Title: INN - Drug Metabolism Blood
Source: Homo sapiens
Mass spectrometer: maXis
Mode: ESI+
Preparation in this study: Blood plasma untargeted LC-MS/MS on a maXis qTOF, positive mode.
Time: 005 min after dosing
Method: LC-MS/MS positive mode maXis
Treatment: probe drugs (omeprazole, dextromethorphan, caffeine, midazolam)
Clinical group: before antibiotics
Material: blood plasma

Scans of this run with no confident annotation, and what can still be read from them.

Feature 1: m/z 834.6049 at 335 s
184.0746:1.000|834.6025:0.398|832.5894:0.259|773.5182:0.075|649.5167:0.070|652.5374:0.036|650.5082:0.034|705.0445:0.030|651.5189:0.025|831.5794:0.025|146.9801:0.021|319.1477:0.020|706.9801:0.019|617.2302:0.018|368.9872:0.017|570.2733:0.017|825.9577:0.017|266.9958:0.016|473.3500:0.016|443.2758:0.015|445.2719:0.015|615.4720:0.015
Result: Ion formula probably C46H86NNaO8P+. This ion alone may not settle the call. (p = 0.76)

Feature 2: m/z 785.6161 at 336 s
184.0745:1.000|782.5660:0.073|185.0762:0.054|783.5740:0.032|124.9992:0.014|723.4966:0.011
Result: Ion formula probably C44H86N2O7P+. A better scan would help confirm this. (p = 0.77)

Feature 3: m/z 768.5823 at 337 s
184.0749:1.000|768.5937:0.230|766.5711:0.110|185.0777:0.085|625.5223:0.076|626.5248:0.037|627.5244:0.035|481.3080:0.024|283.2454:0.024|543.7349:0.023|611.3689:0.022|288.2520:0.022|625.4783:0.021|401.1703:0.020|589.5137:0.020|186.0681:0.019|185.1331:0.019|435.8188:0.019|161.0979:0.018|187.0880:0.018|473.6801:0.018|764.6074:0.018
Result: Tentatively the lipid PC O-36:4 (C44H82NO7P, [M+H]+). A better scan would help confirm this. (p = 0.66)

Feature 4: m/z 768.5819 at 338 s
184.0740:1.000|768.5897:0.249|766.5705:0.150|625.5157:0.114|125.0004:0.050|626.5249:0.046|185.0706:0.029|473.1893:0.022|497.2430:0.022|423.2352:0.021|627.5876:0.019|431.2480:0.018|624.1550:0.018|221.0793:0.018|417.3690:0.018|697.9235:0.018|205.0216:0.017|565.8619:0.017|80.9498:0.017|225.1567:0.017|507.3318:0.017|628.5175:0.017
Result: Likely the lipid PC O-36:4 (C44H82NO7P, [M+H]+). A better scan would help confirm this. (p = 0.71).
Annotated peaks: m/z 125.0004 C2H6O4P+; m/z 626.5249 C37H73NO4P+ (loss of C7H10O3); m/z 768.5897 C44H83NO7P+ precursor

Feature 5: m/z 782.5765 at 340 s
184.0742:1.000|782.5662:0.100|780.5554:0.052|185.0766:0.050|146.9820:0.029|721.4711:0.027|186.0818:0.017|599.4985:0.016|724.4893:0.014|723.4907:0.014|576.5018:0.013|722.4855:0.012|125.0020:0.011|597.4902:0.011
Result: Ion formula probably C44H81NO8P+. Class: Glycerophospholipids. (p = 0.70)

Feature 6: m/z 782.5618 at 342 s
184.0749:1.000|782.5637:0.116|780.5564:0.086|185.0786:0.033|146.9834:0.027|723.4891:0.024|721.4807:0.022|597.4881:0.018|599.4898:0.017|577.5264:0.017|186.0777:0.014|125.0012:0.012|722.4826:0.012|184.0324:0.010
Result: Ion formula probably C44H81NO8P+. Class: Glycerophospholipids. (p = 0.70)

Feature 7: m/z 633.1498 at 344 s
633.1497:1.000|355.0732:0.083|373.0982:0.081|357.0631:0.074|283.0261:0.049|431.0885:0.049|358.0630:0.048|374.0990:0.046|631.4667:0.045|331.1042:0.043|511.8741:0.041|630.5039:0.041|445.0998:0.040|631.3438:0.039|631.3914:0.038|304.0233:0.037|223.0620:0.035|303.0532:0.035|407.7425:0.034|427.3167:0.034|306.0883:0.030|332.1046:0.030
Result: Ion formula probably C27H30NaO16+. This ion alone may not settle the call. (p = 0.77).
Annotated peaks: m/z 223.0620 C11H11O5+; m/z 331.1042 C14H19O9+; m/z 355.0732 C8H19O15+; m/z 633.1497 C27H30NaO16+ precursor

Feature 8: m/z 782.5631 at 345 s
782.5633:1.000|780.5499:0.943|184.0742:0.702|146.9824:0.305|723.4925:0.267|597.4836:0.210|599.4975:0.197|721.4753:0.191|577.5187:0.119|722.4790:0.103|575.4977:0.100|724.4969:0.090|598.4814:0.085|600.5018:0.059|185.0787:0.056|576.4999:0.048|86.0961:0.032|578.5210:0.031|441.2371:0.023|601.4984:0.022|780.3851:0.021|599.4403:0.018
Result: Ion formula probably C42H82NNaO8P+. Class: Glycerophospholipids. (p = 0.86).
Annotated peaks: m/z 723.4925 C39H73NaO8P+ (loss of C3H9N); m/z 782.5633 C42H82NNaO8P+ precursor

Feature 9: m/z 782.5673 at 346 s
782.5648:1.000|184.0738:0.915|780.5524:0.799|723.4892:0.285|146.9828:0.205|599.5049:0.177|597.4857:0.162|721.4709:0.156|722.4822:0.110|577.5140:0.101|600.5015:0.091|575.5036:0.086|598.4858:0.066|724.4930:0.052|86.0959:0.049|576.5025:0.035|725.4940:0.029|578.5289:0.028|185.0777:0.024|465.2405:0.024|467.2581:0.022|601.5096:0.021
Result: Ion formula probably C44H81NO8P+. Class: Glycerophospholipids. (p = 0.70).
Annotated peaks: m/z 86.0959 C5H12N+; m/z 146.9828 C4H4O4P+; m/z 575.5036 C37H67O4+; m/z 599.5049 C39H67O4+ (loss of C5H14NO4P); m/z 600.5015 C38H66NO4+ (loss of C6H15O4P); m/z 723.4892 C41H72O8P+ (loss of C3H9N); m/z 782.5648 C44H81NO8P+ precursor

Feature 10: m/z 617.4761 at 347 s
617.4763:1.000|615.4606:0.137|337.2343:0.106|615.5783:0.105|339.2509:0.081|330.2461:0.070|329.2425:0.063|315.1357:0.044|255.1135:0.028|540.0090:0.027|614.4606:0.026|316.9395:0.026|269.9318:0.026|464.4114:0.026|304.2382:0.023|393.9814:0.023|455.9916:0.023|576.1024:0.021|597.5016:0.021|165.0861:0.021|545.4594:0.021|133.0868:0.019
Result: Ion formula probably C36H66NaO6+. A better scan would help confirm this.

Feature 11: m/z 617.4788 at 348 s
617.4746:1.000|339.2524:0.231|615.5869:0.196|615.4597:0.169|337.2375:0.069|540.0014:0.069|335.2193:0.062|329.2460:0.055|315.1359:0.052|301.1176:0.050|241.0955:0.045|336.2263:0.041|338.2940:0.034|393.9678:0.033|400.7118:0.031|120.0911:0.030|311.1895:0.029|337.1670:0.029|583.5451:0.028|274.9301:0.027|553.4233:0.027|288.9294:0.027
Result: Ion formula probably C36H66NaO6+. A better scan would help confirm this.

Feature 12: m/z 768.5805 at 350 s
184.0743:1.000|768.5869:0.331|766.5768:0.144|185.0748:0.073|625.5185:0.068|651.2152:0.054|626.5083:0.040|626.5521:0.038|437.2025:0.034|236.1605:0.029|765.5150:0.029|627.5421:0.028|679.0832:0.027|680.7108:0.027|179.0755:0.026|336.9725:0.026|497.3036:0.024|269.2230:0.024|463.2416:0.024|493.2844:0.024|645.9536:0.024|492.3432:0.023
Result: Ion formula probably C44H81NO7P+. The selected precursor is its M+2 isotope peak. (p = 0.51)

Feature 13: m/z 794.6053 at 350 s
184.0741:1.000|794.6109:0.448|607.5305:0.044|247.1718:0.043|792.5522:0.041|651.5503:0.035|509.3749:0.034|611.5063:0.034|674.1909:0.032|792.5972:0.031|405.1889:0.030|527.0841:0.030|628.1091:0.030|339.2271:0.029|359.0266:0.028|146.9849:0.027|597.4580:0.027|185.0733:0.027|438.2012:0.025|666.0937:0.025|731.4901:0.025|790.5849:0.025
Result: Likely formula C46H84NO7P ([M+H]+, ion C46H85NO7P+). Class: Glycerophospholipids. (p = 0.97).
Annotated peaks: m/z 247.1718 C16H23O2+; m/z 794.6109 C46H85NO7P+ precursor

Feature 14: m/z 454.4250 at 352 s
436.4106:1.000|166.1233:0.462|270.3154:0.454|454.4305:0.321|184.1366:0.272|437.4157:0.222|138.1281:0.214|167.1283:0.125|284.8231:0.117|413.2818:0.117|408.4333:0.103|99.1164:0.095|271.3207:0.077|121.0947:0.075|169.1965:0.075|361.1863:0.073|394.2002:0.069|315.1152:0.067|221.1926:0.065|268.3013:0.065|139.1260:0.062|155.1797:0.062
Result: Ion formula probably C28H56NO3+. (p = 0.83).
Annotated peaks: m/z 99.1164 C7H15+; m/z 138.1281 C9H16N+; m/z 155.1797 C11H23+; m/z 166.1233 C10H16NO+; m/z 169.1965 C12H25+; m/z 221.1926 C15H25O+; m/z 268.3013 C18H38N+ (loss of C10H18O3); m/z 270.3154 C18H40N+ (loss of C10H16O3); m/z 436.4106 C28H54NO2+ (loss of H2O); m/z 454.4305 C28H56NO3+ precursor

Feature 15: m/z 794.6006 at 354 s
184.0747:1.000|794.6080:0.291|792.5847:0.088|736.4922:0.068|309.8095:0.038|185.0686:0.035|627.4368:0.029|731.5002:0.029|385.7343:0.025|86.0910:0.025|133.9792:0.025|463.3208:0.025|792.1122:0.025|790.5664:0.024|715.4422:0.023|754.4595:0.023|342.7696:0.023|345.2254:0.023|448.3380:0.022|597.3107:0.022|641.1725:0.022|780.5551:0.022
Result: Tentatively the lipid PC O-38:5 (C46H84NO7P, [M+H]+). (p = 0.58)

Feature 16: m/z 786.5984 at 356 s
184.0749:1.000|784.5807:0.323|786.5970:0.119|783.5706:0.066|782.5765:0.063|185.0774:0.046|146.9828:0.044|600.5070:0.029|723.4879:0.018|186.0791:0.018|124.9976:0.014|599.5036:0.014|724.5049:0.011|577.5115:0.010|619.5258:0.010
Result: The ion is C44H85NO8P+. Class: Glycerophospholipids. A better scan would help confirm this. (p = 0.97).
Annotated peaks: m/z 146.9828 C4H4O4P+; m/z 786.5970 C44H85NO8P+ precursor

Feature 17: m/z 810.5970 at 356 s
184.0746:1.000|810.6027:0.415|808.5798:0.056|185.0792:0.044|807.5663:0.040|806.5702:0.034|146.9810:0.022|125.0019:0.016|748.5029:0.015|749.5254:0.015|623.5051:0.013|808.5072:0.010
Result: Likely formula C46H84NO8P ([M+H]+, ion C46H85NO8P+). Class: Glycerophospholipids. A better scan would help confirm this. (p = 0.85)

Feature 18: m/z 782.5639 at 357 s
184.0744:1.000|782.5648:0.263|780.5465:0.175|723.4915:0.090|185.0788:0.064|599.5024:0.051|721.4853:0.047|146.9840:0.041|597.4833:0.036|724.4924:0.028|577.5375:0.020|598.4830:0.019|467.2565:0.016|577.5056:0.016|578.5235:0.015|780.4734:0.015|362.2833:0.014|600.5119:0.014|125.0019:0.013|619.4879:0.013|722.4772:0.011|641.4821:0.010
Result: Ion formula probably C44H81NO8P+. Class: Glycerophospholipids. (p = 0.70).
Annotated peaks: m/z 146.9840 C4H4O4P+; m/z 723.4915 C41H72O8P+ (loss of C3H9N); m/z 782.5648 C44H81NO8P+ precursor

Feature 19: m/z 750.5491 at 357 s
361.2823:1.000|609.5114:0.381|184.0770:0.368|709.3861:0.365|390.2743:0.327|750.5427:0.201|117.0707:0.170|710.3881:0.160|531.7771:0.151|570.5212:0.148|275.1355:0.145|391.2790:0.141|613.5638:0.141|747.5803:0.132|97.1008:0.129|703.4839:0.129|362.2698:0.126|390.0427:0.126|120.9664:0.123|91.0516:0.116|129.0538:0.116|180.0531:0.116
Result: Ion formula probably C43H77NO7P+. A better scan would help confirm this.

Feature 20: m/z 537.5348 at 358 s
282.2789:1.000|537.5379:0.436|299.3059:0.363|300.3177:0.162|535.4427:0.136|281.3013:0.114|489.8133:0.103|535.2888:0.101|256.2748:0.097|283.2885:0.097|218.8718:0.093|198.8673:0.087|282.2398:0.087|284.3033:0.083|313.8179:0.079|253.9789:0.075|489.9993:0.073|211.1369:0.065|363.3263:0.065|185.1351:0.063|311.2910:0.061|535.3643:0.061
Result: Ion formula probably C34H69N2O2+. (p = 0.59).
Annotated peaks: m/z 282.2398 C17H32NO2+; m/z 282.2789 C18H36NO+; m/z 299.3059 C18H39N2O+; m/z 311.2910 C20H39O2+; m/z 537.5379 C34H69N2O2+ precursor
Structure candidates for C34H68N2O2 [M+H]+, most likely first: N-[2-(hexadecanoylamino)ethyl]hexadecanamide, CCCCCCCCCCCCCCCC(=O)NCCNC(=O)CCCCCCCCCCCCCCC 31%; 2-hexyl-N-[2-(2-hexyldecanoylamino)ethyl]decanamide, CCCCCCCCC(CCCCCC)C(=O)NCCNC(=O)C(CCCCCC)CCCCCCCC 6%; not listed 63%

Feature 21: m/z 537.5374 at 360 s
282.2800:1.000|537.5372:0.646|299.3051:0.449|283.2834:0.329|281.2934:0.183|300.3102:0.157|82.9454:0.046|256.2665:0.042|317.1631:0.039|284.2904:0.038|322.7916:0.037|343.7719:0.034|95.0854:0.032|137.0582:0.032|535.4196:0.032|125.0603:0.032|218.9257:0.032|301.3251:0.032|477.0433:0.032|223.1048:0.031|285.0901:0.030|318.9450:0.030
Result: [M+H]+ of C34H68N2O2; a weak lead is N-[2-(hexadecanoylamino)ethyl]hexadecanamide, CCCCCCCCCCCCCCCC(=O)NCCNC(=O)CCCCCCCCCCCCCCC or something close to it. Class: Fatty Acyls. (p = 0.64).
Annotated peaks: m/z 256.2665 C16H34NO+; m/z 281.2934 C18H37N2+; m/z 282.2800 C18H36NO+; m/z 299.3051 C18H39N2O+; m/z 537.5372 C34H69N2O2+ precursor
Structure candidates for C34H68N2O2 [M+H]+, most likely first: N-[2-(hexadecanoylamino)ethyl]hexadecanamide, CCCCCCCCCCCCCCCC(=O)NCCNC(=O)CCCCCCCCCCCCCCC 64%; not listed 36%

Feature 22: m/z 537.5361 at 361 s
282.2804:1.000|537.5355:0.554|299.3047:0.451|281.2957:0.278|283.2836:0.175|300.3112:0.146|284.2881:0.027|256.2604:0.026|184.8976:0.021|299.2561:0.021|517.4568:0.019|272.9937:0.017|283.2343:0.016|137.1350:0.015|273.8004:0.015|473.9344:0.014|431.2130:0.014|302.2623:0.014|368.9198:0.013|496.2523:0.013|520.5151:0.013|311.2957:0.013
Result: [M+H]+ of C34H68N2O2; a weak lead is N-[2-(hexadecanoylamino)ethyl]hexadecanamide, CCCCCCCCCCCCCCCC(=O)NCCNC(=O)CCCCCCCCCCCCCCC or something close to it. Class: Fatty Acyls. (p = 0.67).
Annotated peaks: m/z 281.2957 C18H37N2+; m/z 282.2804 C18H36NO+; m/z 299.3047 C18H39N2O+; m/z 537.5355 C34H69N2O2+ precursor
Structure candidates for C34H68N2O2 [M+H]+, most likely first: N-[2-(hexadecanoylamino)ethyl]hexadecanamide, CCCCCCCCCCCCCCCC(=O)NCCNC(=O)CCCCCCCCCCCCCCC 67%; not listed 33%
